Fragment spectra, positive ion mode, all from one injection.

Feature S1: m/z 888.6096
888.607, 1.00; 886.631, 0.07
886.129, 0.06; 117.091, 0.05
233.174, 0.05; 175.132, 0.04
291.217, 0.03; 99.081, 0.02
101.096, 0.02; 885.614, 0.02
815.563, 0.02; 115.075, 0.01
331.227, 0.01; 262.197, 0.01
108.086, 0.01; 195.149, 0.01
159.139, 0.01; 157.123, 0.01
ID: Low-mass fragments fit 117.091 C6H13O2+, 101.096 C6H13O+, 99.081 C6H11O+. No confident formula. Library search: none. Retention time: 8.5 min.

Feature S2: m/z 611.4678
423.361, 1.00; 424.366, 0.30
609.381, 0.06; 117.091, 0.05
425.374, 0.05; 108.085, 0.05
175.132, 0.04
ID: Tentative composition C39H63O5+. This scan alone may not settle the call. Confidence 0.82. Retention time: 8.5 min.

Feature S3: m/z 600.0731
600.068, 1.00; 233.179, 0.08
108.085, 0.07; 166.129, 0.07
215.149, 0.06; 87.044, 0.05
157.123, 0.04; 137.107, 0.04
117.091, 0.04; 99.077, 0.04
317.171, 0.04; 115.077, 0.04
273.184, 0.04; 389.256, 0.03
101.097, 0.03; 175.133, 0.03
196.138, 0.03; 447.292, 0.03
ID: Low-mass fragments fit 157.123 C9H17O2+, 137.107 C8H13N2+, 87.044 C4H7O2+. No confident formula. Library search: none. Retention time: 8.5 min.

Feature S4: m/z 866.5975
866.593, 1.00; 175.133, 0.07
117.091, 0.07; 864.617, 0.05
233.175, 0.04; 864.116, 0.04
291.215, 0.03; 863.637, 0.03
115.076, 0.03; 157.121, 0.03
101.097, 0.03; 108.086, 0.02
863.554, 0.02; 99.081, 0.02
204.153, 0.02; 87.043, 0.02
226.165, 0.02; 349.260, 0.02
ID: Low-mass fragments fit 117.091 C6H13O2+, 115.076 C6H11O2+, 101.097 C6H13O+, 99.081 C6H11O+. No confident formula. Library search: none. Retention time: 8.5 min.

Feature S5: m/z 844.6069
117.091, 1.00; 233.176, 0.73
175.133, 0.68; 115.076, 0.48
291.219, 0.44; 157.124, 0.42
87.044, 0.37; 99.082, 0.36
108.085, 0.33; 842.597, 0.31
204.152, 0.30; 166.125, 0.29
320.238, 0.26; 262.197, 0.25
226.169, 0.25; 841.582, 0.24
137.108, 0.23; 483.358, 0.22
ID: Low-mass fragments fit 137.108 C8H13N2+, 87.044 C4H7O2+. No confident formula. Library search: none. Retention time: 8.6 min.

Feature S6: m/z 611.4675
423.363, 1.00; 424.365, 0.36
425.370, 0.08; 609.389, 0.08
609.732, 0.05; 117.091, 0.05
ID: Tentative composition C39H63O5+. This scan alone may not settle the call. Confidence 0.82. Retention time: 8.6 min.

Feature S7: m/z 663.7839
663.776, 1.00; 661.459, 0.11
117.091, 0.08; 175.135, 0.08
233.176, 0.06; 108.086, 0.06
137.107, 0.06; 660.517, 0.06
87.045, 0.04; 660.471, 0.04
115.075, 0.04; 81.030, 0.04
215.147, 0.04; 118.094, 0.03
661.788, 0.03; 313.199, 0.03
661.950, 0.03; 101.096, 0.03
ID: Low-mass fragments fit 117.091 C6H13O2+. No confident formula. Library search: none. Retention time: 8.6 min.

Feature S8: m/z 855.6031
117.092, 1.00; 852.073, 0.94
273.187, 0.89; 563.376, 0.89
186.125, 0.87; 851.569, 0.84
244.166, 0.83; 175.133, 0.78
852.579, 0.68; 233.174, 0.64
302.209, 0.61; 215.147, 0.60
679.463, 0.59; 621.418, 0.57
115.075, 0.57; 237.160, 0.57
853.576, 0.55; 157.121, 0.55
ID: Low-mass fragments fit 117.092 C6H13O2+, 115.075 C6H11O2+. No confident formula. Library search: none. Retention time: 8.6 min.

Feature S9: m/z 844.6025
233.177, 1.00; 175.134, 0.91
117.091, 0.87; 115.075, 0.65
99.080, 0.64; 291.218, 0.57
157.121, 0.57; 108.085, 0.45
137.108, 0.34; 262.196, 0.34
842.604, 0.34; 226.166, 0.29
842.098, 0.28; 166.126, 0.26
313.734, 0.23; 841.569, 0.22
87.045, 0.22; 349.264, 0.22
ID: Low-mass fragments fit 137.108 C8H13N2+. No confident formula. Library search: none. Retention time: 8.6 min.

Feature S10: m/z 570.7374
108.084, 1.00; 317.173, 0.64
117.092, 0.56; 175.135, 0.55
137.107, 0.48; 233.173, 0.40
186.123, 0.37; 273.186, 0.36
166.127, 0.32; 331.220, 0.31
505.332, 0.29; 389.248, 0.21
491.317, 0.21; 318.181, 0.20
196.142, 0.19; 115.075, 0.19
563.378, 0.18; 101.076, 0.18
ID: Low-mass fragments fit 115.075 C6H11O2+. No confident formula. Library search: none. Retention time: 8.6 min.

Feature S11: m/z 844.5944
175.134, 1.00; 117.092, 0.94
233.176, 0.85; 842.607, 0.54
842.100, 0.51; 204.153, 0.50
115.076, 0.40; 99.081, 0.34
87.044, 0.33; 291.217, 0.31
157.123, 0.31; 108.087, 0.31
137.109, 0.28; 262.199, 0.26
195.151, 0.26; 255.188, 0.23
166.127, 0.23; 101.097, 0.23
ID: Low-mass fragments fit 157.123 C9H17O2+, 117.092 C6H13O2+, 115.076 C6H11O2+, 101.097 C6H13O+, 99.081 C6H11O+, 87.044 C4H7O2+. No confident formula. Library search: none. Retention time: 8.6 min.

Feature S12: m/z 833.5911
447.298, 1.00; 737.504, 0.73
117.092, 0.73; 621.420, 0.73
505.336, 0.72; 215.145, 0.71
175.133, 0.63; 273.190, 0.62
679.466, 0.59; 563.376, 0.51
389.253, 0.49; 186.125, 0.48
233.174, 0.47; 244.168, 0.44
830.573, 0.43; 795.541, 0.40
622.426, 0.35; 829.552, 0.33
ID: Low-mass fragments fit 117.092 C6H13O2+. No confident formula. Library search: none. Retention time: 8.6 min.

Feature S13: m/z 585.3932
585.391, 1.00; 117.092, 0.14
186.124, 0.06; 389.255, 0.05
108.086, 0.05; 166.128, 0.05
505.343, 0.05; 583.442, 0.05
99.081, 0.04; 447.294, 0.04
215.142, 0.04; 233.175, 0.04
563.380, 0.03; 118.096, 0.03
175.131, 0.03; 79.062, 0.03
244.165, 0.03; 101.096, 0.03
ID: Low-mass fragments fit 101.096 C6H13O+, 99.081 C6H11O+. No confident formula. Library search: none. Retention time: 8.6 min.

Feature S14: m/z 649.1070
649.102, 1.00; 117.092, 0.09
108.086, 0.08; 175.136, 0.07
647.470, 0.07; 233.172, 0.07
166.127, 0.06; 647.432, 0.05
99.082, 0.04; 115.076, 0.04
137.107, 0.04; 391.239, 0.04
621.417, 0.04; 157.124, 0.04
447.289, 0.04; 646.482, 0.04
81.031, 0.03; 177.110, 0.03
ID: Low-mass fragments fit 137.107 C8H13N2+, 115.076 C6H11O2+. No confident formula. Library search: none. Retention time: 8.6 min.

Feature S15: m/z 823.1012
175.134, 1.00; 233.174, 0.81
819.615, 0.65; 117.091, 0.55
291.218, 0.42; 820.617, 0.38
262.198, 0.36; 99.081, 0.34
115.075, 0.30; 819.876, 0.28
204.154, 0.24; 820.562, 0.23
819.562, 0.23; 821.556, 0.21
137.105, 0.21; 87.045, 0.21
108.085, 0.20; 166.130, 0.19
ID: Low-mass fragments fit 117.091 C6H13O2+, 115.075 C6H11O2+, 99.081 C6H11O+, 87.045 C4H7O2+. No confident formula. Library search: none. Retention time: 8.6 min.
